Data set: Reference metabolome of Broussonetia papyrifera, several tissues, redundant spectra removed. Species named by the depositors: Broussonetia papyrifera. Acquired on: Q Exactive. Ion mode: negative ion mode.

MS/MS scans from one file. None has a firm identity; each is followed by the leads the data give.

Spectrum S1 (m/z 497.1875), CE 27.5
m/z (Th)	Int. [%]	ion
59.0138	82.1	C2H3O2-
71.0138	30.0	C3H3O2-
73.0294	17.6	C3H5O2-
85.0295	16.9	C4H5O2-
101.0243	26.0	C4H5O3-
113.0245	13.9	C5H5O3-
161.0457	13.7	C6H9O5-
279.1446	21.9
411.1871	29.8
453.1975	100.0
Interpretation: C20H33O14-; most likely C20H34O14 as [M-H]-. No structure assigned.

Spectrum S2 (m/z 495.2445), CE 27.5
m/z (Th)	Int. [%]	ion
59.0138	15.2	C2H3O2-
61.9883	5.0
71.0138	7.2	C3H3O2-
83.0502	5.8	C5H7O-
96.9601	7.2
101.0244	6.3	C4H5O3-
209.1183	100.0	C12H17O3-
227.1289	19.2	C12H19O4-
253.0929	16.2	C9H17O8-
495.2448	4.4	C22H39O12- (precursor)
Interpretation: Best ion formula, uncertain: C22H39O12-.

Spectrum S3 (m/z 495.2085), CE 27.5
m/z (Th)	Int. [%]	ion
59.0138	30.7	C2H3O2-
61.9883	100.0
96.9601	16.3
169.1234	71.1	C10H17O2-
171.1027	15.7	C9H15O3-
191.0560	18.9	C7H11O6-
209.1182	77.9	C12H17O3-
227.1289	15.7	C12H19O4-
253.0928	21.1	C9H17O8-
405.2127	15.5
Interpretation: Best ion formula, uncertain: C21H35O13-.

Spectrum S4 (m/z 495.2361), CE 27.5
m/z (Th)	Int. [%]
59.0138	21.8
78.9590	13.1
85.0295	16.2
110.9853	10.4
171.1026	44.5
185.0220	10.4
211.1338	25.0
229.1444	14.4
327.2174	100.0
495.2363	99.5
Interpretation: By mass alone: 85.0295 C4H5O2-, 59.0138 C2H3O2-. No formula scored well. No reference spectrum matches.

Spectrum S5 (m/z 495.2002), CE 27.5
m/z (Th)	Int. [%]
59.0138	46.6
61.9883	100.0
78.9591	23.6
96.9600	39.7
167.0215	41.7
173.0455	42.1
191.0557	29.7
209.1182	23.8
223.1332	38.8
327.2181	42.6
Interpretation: By mass alone: 59.0138 C2H3O2-. No formula scored well. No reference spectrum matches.

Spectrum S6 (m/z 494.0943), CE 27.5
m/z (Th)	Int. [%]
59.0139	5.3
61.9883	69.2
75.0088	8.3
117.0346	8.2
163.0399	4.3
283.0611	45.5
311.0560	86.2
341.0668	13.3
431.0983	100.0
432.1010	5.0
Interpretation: Best ion formula, uncertain: C21H20NO13-.

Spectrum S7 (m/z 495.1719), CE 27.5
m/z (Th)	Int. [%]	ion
59.0138	54.7	C2H3O2-
71.0137	32.7	C3H3O2-
73.0294	30.2	C3H5O2-
89.0244	30.5	C3H5O3-
99.0088	100.0	C4H3O3-
131.0349	14.4	C5H7O4-
149.0454	43.0	C5H9O5-
191.0561	44.8	C7H11O6-
203.0554	18.9
451.1809	29.0
Interpretation: C20H31O14-; most likely C20H32O14 as [M-H]-. No structure assigned.
Ranked candidates for C20H32O14 [M-H]-: 0.13 O=C(O)CC(=O)OCC1OC(OCCC=CCCO)C(OC2OCC(O)(CO)C2O)C(O)C1O (in silico); 0.87 other

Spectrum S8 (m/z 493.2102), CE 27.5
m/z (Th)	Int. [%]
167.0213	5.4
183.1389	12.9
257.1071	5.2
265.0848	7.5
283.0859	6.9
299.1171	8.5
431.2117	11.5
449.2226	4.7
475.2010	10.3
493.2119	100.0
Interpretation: Neutral losses: H2O to 475.2010, CO2 to 449.2226. No formula scored well. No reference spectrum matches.

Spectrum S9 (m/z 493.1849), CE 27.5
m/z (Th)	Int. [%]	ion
59.0138	100.0	C2H3O2-
61.9883	5.6
71.0138	13.4	C3H3O2-
85.0297	7.5	C4H5O2-
101.0245	8.3	C4H5O3-
113.0247	7.3	C5H5O3-
191.0564	5.0	C7H11O6-
197.1180	7.7	C11H17O3-
371.2080	9.3	C19H31O7-
413.2183	12.4	C21H33O8- loss of CHClO2
Interpretation: Best ion formula, uncertain: C22H34ClO10-.
Ranked candidates for C22H34O10 [M+Cl]-: 0.18 CC1=CC(=O)CC(C)(C)C1CCC(C)OC1OC(COC(=O)CC(=O)O)C(O)C(O)C1O; 0.82 other

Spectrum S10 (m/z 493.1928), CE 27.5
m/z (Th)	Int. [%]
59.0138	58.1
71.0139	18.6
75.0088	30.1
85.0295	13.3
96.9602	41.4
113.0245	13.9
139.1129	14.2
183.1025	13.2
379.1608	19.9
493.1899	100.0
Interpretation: By mass alone: 139.1129 C9H15O-, 113.0245 C5H5O3-, 85.0295 C4H5O2-, 75.0088 C2H3O3-, 71.0139 C3H3O2-, 59.0138 C2H3O2-. Commonly read as 113.0245 (hexuronic acid or hexose fragment), though other structures fit. No formula scored well. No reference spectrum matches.

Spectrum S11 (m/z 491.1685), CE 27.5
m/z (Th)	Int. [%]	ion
59.0138	100.0	C2H3O2-
61.9882	10.7
71.0138	26.4	C3H3O2-
73.0294	34.5	C3H5O2-
83.0139	9.0	C4H3O2-
89.0243	9.3	C3H5O3-
101.0244	31.1	C4H5O3-
113.0244	13.3	C5H5O3-
149.0456	5.9	C5H9O5-
161.0454	10.1	C6H9O5-
Interpretation: Best ion formula, uncertain: C22H32ClO10-.

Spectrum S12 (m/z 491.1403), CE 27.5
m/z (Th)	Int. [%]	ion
71.0138	33.7	C3H3O2-
115.0037	100.0	C4H3O4-
115.0401	2.2
149.0455	7.0	C5H9O5-
Interpretation: Best ion formula, uncertain: C20H27O14-.

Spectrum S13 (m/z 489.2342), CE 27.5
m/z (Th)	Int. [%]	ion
59.0138	100.0	C2H3O2-
71.0138	3.7
85.0294	2.0
101.0244	2.7
119.0502	4.1	C8H7O-
173.0452	2.6
284.0323	13.6
285.0400	17.8
327.0500	2.2
Interpretation: Best ion formula, uncertain: C23H37O11-.

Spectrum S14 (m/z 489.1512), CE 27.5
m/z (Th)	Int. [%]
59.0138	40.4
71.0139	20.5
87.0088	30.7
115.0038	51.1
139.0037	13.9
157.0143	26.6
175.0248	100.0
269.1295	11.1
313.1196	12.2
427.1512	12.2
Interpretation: Neutral losses: C6H8O6 to 313.1196. By mass alone: 115.0038 C4H3O4-, 87.0088 C3H3O3-, 71.0139 C3H3O2-, 59.0138 C2H3O2-. No formula scored well. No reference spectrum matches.

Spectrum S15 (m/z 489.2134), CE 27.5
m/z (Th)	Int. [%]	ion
59.0138	26.7	C2H3O2-
71.0138	6.8	C3H3O2-
83.0503	25.5	C5H7O-
97.0295	26.2	C5H5O2-
161.0605	8.4	C10H9O2-
165.0921	36.5	C10H13O2-
173.0457	7.9	C7H9O5-
315.1812	7.5
327.1602	74.3	C20H23O4-
489.2121	100.0	C26H33O9- (precursor)
Interpretation: C26H33O9-; most likely C26H34O9 as [M-H]-. No structure assigned.

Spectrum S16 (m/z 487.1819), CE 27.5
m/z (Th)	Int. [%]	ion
59.0138	65.1	C2H3O2-
71.0138	30.7	C3H3O2-
85.0295	28.1	C4H5O2-
113.0244	29.7	C5H5O3-
135.1180	27.5	C10H15-
179.1076	87.6	C11H15O2-
263.0767	51.0
269.0449	15.2
443.1915	100.0
487.1811	67.8	C22H31O12- (precursor)
Interpretation: Ion formula C22H31O12-; adduct and structure open.

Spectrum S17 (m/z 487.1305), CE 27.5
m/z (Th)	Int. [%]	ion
71.0138	10.9	C3H3O2-
99.0088	5.4	C4H3O3-
101.0244	41.8	C4H5O3-
102.0561	5.9
127.0514	9.3
128.0356	6.4
145.0143	100.0	C5H5O5-
145.0618	56.5
146.0459	17.9
191.0561	13.8	C7H11O6-
Interpretation: C17H27O16-; most likely C17H28O16 as [M-H]-. No structure assigned.

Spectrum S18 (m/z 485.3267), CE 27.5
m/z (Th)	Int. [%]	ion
59.0137	1.7	C2H3O2-
60.9930	1.2	CHO3-
71.0138	1.2	C3H3O2-
71.0502	1.4	C4H7O-
83.0502	0.7	C5H7O-
97.0660	11.1	C6H9O-
249.1498	1.1	C15H21O3-
439.3205	3.8
467.3167	7.7	C30H43O4- loss of H2O
485.3272	100.0	C30H45O5- (precursor)
Interpretation: Best ion formula, uncertain: C30H45O5-.

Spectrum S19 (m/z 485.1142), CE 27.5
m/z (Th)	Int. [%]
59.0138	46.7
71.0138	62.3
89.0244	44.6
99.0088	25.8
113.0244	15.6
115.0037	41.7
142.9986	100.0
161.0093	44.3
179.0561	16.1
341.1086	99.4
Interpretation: Neutral losses: C12H20O10 to 161.0093. By mass alone: 142.9986 C5H3O5-, 115.0037 C4H3O4-, 113.0244 C5H5O3-, 99.0088 C4H3O3-, 89.0244 C3H5O3-, 71.0138 C3H3O2-, 59.0138 C2H3O2-. Commonly read as 113.0244 (hexuronic acid or hexose fragment), 89.0244 (lactate), though other structures fit. No formula scored well. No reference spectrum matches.

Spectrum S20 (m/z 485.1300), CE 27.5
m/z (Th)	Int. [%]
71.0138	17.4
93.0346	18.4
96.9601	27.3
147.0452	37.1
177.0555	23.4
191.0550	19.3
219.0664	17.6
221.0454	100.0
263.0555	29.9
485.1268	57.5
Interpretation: By mass alone: 93.0346 C6H5O-, 71.0138 C3H3O2-. Commonly read as 93.0346 (phenolate), though other structures fit. No formula scored well. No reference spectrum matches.

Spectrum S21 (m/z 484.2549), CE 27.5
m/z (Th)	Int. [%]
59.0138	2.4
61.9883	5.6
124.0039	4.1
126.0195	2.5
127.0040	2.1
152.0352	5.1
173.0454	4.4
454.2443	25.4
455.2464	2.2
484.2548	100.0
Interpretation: Best ion formula, uncertain: C24H38NO9-.

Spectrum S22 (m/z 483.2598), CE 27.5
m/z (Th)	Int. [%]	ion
59.0137	21.3	C2H3O2-
85.0294	9.2	C4H5O2-
87.0088	2.3
93.0345	4.1	C6H5O-
111.0088	10.4	C5H3O3-
127.0403	2.2
191.0560	100.0	C7H11O6-
192.0597	2.1
291.1961	2.2
309.2068	33.0
Interpretation: C25H39O9-; most likely C25H40O9 as [M-H]-. No structure assigned.

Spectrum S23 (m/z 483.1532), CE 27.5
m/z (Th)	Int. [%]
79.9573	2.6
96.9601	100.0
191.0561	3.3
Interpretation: Candidate ion formulas, none certain: C19H31O12S-, score 0.10. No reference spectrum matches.

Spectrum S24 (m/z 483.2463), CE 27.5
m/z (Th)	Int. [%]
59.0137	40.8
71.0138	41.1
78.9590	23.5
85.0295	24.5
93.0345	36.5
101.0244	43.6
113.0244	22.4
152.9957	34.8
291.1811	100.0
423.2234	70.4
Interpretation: C21H39O12-; most likely C19H36O10 as [M+CH3COO]-. No structure assigned.

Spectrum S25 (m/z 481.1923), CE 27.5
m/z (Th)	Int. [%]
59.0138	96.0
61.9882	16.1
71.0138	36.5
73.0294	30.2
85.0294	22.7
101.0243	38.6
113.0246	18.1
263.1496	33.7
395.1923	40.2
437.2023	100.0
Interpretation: Neutral losses: C3H2O3 to 395.1923. By mass alone: 113.0246 C5H5O3-, 101.0243 C4H5O3-, 85.0294 C4H5O2-, 73.0294 C3H5O2-, 71.0138 C3H3O2-, 59.0138 C2H3O2-. Commonly read as 113.0246 (hexuronic acid or hexose fragment), though other structures fit. No formula scored well. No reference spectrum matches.

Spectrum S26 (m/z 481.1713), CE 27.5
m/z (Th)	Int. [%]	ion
159.0452	9.5	C10H7O2-
173.0453	18.7	C7H9O5-
187.0763	34.4	C12H11O2-
191.0560	17.0	C7H11O6-
201.1129	12.6	C10H17O4-
202.0631	8.2
209.1181	23.6	C12H17O3-
231.1024	30.0	C14H15O3-
275.0923	100.0
449.1451	28.5
Interpretation: Best ion formula, uncertain: C23H29O11-.

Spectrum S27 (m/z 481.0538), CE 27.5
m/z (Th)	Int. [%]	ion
59.0137	14.9	C2H3O2-
85.0295	14.8	C4H5O2-
93.0346	40.5	C6H5O-
113.0244	22.8	C5H5O3-
173.0454	34.8	C7H9O5-
175.0248	12.4	C6H7O6-
191.0559	26.1	C7H11O6-
269.0453	100.0
445.0769	15.3
449.1458	14.3
Interpretation: Ion formula C21H18ClO11-; adduct and structure open.

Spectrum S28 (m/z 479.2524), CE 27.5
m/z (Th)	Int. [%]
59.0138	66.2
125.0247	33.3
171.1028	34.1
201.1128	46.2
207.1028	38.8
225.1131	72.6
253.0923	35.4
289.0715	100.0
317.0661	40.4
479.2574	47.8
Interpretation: By mass alone: 171.1028 C9H15O3-, 125.0247 C6H5O3-, 59.0138 C2H3O2-. No formula scored well. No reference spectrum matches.

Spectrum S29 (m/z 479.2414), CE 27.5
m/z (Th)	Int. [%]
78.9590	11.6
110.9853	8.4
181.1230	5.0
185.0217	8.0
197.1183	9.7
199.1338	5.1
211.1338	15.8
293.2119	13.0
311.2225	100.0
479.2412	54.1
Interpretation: C22H40O9P-; most likely C22H41O9P as [M-H]-. No structure assigned.

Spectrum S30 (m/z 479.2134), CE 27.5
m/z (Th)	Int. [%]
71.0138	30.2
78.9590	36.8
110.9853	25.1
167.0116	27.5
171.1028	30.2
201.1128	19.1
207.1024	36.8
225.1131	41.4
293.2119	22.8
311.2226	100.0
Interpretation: C21H35O12-; most likely C21H36O12 as [M-H]-. No structure assigned.
